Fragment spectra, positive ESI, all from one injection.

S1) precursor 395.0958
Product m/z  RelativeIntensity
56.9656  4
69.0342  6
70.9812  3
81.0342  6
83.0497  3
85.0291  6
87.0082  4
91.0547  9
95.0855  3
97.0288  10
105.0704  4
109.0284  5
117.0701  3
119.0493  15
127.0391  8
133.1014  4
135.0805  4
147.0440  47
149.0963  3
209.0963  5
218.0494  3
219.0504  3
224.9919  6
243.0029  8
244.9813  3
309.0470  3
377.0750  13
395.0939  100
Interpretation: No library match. Tentative formulas, best first: C19H18ClF2N2O3+ (score 0.16, explains 76%). Small ions: 149.0963 C10H13O+, 135.0805 C9H11O+, 133.1014 C10H13+, 127.0391 C6H7O3+, 117.0701 C9H9+, 109.0284 C6H5O2+, 105.0704 C8H9+, 97.0288 C5H5O2+, 95.0855 C7H11+, 91.0547 C7H7+, 87.0082 C3H3O3+, 83.0497 C5H7O+. Energy setting: 27.5.

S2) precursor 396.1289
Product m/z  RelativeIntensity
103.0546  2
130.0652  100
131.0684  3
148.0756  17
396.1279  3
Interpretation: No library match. Tentative formulas, best first: C18H22NO9+ (score 0.88, explains 91%). The first would be C18H18O9 as [M+NH4]+. Small ions: 130.0652 C9H8N+. Energy setting: 27.5.

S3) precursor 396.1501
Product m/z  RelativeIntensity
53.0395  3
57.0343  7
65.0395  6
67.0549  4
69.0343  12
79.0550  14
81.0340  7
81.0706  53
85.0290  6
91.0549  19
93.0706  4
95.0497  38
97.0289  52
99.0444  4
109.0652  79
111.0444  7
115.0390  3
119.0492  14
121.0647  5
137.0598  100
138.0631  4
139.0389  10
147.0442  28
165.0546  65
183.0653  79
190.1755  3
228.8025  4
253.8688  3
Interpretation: Ion C15H26NO11+, likely [M+NH4]+ of C15H22O11; structure open. Likely class: Prenol lipids. Confidence 0.87. Energy setting: 27.5.
Peak assignments: 183.0653 = C9H11O4+; 165.0546 = C9H9O3+; 147.0442 = C9H7O2+; 139.0389 = C7H7O3+; 137.0598 = C8H9O2+; 121.0647 = C8H9O+; 119.0492 = C8H7O+; 111.0444 = C6H7O2+; 109.0652 = C7H9O+; 97.0289 = C5H5O2+; 95.0497 = C6H7O+; 91.0549 = C7H7+; 85.0290 = C4H5O2+; 81.0706 = C6H9+; 81.0340 = C5H5O+; 79.0550 = C6H7+; 69.0343 = C4H5O+; 65.0395 = C5H5+; 57.0343 = C3H5O+

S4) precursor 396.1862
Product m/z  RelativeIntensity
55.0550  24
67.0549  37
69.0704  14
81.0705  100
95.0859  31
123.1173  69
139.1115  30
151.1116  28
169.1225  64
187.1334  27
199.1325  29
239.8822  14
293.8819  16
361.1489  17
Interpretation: Ion C16H30NO10+, likely [M+NH4]+ of C16H26O10; structure open. Confidence 0.79. Energy setting: 27.5.
Peak assignments: 361.1489 = C16H25O9+; 199.1325 = C11H19O3+; 187.1334 = C10H19O3+; 169.1225 = C10H17O2+; 151.1116 = C10H15O+; 139.1115 = C9H15O+; 123.1173 = C9H15+; 95.0859 = C7H11+; 81.0705 = C6H9+; 69.0704 = C5H9+; 67.0549 = C5H7+; 55.0550 = C4H7+

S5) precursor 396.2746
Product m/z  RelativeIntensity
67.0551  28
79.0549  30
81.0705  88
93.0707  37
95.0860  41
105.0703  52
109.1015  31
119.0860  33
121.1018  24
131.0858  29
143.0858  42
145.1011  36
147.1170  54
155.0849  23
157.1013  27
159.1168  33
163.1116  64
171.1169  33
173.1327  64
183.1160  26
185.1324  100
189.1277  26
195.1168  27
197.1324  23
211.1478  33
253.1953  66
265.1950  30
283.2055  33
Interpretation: Ion C22H38NO5+, likely [M+NH4]+ of C22H34O5; structure open. Confidence 0.84. Energy setting: 27.5.
Peak assignments: 283.2055 = C20H27O+; 265.1950 = C20H25+; 253.1953 = C19H25+; 211.1478 = C16H19+; 197.1324 = C15H17+; 195.1168 = C15H15+; 189.1277 = C13H17O+; 185.1324 = C14H17+; 173.1327 = C13H17+; 171.1169 = C13H15+; 163.1116 = C11H15O+; 159.1168 = C12H15+; 157.1013 = C12H13+; 155.0849 = C12H11+; 147.1170 = C11H15+; 145.1011 = C11H13+; 143.0858 = C11H11+; 131.0858 = C10H11+; 121.1018 = C9H13+; 119.0860 = C9H11+; 109.1015 = C8H13+; 105.0703 = C8H9+; 95.0860 = C7H11+; 93.0707 = C7H9+; 81.0705 = C6H9+; 79.0549 = C6H7+; 67.0551 = C5H7+

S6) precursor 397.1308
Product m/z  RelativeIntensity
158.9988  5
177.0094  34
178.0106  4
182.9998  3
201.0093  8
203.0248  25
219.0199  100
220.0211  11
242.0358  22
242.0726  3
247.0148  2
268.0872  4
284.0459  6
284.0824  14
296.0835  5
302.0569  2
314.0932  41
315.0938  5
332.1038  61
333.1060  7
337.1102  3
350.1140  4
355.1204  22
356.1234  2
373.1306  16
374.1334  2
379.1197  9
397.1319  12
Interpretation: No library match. Tentative formulas, best first: C18H22N4NaO3S+ (score 0.09, explains 90%). Neutral losses: C2H2O to 355.1204. Energy setting: 27.5.

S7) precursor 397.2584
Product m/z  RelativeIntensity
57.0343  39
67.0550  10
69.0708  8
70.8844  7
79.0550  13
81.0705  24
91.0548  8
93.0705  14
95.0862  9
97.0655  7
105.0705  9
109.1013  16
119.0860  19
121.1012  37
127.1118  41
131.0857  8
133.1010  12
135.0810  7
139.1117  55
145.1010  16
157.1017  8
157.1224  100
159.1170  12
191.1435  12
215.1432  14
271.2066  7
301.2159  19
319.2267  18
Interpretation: Best ion formula, uncertain: C22H37O6+. Confidence 0.89. Energy setting: 27.5.
Peak assignments: 319.2267 = C20H31O3+; 301.2159 = C20H29O2+; 271.2066 = C19H27O+; 215.1432 = C15H19O+; 191.1435 = C13H19O+; 159.1170 = C12H15+; 157.1224 = C9H17O2+; 157.1017 = C12H13+; 145.1010 = C11H13+; 139.1117 = C9H15O+; 135.0810 = C9H11O+; 133.1010 = C10H13+; 131.0857 = C10H11+; 127.1118 = C8H15O+; 121.1012 = C9H13+; 119.0860 = C9H11+; 109.1013 = C8H13+; 105.0705 = C8H9+; 97.0655 = C6H9O+; 95.0862 = C7H11+; 93.0705 = C7H9+; 91.0548 = C7H7+; 81.0705 = C6H9+; 79.0550 = C6H7+; 69.0708 = C5H9+; 67.0550 = C5H7+; 57.0343 = C3H5O+

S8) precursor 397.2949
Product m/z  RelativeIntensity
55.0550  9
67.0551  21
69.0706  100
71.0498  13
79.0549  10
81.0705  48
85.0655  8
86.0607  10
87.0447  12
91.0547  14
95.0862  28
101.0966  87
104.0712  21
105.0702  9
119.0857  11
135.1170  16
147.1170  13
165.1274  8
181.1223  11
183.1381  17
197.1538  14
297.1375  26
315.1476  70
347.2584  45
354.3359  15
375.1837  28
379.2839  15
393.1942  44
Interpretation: Ion C23H41O5+, likely [M+H]+ of C23H40O5; structure open. Confidence 0.75. Energy setting: 27.5.
Peak assignments: 379.2839 = C23H39O4+; 347.2584 = C22H35O3+; 197.1538 = C12H21O2+; 183.1381 = C11H19O2+; 181.1223 = C11H17O2+; 165.1274 = C11H17O+; 147.1170 = C11H15+; 135.1170 = C10H15+; 119.0857 = C9H11+; 105.0702 = C8H9+; 101.0966 = C6H13O+; 95.0862 = C7H11+; 91.0547 = C7H7+; 87.0447 = C4H7O2+; 85.0655 = C5H9O+; 81.0705 = C6H9+; 79.0549 = C6H7+; 71.0498 = C4H7O+; 69.0706 = C5H9+; 67.0551 = C5H7+; 55.0550 = C4H7+

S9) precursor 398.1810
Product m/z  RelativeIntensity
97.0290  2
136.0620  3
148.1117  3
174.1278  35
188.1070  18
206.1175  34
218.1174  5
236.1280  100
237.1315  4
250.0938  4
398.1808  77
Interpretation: Best ion formula, uncertain: C19H28NO8+. Confidence 0.82. Energy setting: 27.5.
Peak assignments: 398.1808 = C19H28NO8+ (precursor); 236.1280 = C13H18NO3+; 218.1174 = C13H16NO2+; 206.1175 = C12H16NO2+; 188.1070 = C12H14NO+; 174.1278 = C12H16N+

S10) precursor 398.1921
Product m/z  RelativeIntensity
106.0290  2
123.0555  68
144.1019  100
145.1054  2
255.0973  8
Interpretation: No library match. Tentative formulas, best first: C18H28N3O7+ (score 0.75, explains 88%). The first would be C18H27N3O7 as [M+H]+. Under C18H28N3O7+: assigned ions: 255.0973 C11H15N2O5+, 144.1019 C7H14NO2+, 123.0555 C6H7N2O+. Energy setting: 27.5.

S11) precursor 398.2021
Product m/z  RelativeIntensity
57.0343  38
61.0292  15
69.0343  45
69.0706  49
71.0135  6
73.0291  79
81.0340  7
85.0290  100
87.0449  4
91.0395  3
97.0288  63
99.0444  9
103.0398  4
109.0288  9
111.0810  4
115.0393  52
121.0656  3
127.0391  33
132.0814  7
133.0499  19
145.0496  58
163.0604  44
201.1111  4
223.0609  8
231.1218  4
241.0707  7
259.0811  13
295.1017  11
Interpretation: Tentatively C=C(C)CCOC1OC(COC2OCC(O)C(O)C2O)C(O)C(O)C1O or a related isomer (C16H28O10, [M+NH4]+). Likely class: Fatty Acyls. Confidence 0.52. Energy setting: 27.5.
Peak assignments: 163.0604 = C6H11O5+; 145.0496 = C6H9O4+; 133.0499 = C5H9O4+; 127.0391 = C6H7O3+; 115.0393 = C5H7O3+; 111.0810 = C7H11O+; 109.0288 = C6H5O2+; 99.0444 = C5H7O2+; 97.0288 = C5H5O2+; 87.0449 = C4H7O2+; 85.0290 = C4H5O2+; 81.0340 = C5H5O+; 73.0291 = C3H5O2+; 71.0135 = C3H3O2+; 69.0706 = C5H9+; 69.0343 = C4H5O+; 61.0292 = C2H5O2+; 57.0343 = C3H5O+

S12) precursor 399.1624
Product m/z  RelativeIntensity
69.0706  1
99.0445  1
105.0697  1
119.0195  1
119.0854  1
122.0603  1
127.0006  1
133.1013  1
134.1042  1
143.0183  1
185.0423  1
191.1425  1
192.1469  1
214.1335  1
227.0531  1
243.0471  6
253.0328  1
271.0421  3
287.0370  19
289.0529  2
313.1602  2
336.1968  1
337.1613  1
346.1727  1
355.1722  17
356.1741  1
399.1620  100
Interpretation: Ion C17H28NaO9+, likely [M+Na]+ of C17H28O9; structure open. Confidence 0.76. Energy setting: 27.5.
Peak assignments: 399.1620 = C17H28NaO9+ (precursor); 355.1722 = C16H28NaO7+; 289.0529 = C9H14NaO9+; 287.0370 = C9H12NaO9+; 271.0421 = C9H12NaO8+; 243.0471 = C8H12NaO7+; 227.0531 = C8H12NaO6+; 133.1013 = C10H13+
Chance of each structure for C17H28O9 [M+Na]+: CCCCCCCCOC1=C(O)C(=O)OC1(C(=O)C(O)CO)C(O)CO, p=0.07; C=CC(CCCCC)OC1OC(COC(=O)CC(=O)O)C(O)C(O)C1O (in silico), p=0.07; CCCCCCCCOC1=C(OC(=O)C(O)CO)C(C(O)CO)OC1=O, p=0.04; other, p=0.82

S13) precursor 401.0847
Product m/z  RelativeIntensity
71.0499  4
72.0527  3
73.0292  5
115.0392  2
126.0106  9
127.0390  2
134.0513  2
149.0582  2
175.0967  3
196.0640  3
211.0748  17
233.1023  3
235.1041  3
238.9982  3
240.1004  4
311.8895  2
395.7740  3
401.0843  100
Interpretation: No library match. No formula scored well. Small ions: 127.0390 C6H7O3+, 115.0392 C5H7O3+. Energy setting: 27.5.

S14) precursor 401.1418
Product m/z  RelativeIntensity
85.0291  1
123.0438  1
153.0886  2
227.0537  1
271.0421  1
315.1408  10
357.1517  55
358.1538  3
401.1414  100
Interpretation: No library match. Tentative formulas, best first: C16H26NaO10+ (score 0.59, explains 81%). The first would be C16H26O10 as [M+Na]+. Under C16H26NaO10+: assigned ions: 357.1517 C15H26NaO8+, 315.1408 C13H24NaO7+. Neutral losses: CO2 to 357.1517, C3H2O3 to 315.1408. Energy setting: 27.5.

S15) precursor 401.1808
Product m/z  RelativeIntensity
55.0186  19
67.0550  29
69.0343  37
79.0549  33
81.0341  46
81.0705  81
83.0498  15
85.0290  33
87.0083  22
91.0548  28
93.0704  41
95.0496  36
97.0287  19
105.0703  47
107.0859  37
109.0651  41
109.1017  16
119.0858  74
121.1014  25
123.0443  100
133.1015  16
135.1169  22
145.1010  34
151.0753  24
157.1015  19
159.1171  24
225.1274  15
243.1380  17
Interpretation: Ion C19H29O9+, likely [M+H]+ of C19H28O9; structure open. Confidence 0.87. Energy setting: 27.5.
Peak assignments: 243.1380 = C16H19O2+; 225.1274 = C16H17O+; 159.1171 = C12H15+; 157.1015 = C12H13+; 151.0753 = C9H11O2+; 145.1010 = C11H13+; 135.1169 = C10H15+; 133.1015 = C10H13+; 123.0443 = C7H7O2+; 121.1014 = C9H13+; 119.0858 = C9H11+; 109.1017 = C8H13+; 109.0651 = C7H9O+; 107.0859 = C8H11+; 105.0703 = C8H9+; 97.0287 = C5H5O2+; 95.0496 = C6H7O+; 93.0704 = C7H9+; 91.0548 = C7H7+; 87.0083 = C3H3O3+; 85.0290 = C4H5O2+; 83.0498 = C5H7O+; 81.0705 = C6H9+; 81.0341 = C5H5O+; 79.0549 = C6H7+; 69.0343 = C4H5O+; 67.0550 = C5H7+; 55.0186 = C3H3O+

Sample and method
Organism listed for the study: Leonurus japonicus
Acquired on: Q Exactive
Title: Reference metabolome of Leonurus japonicus, several tissues, redundant spectra removed
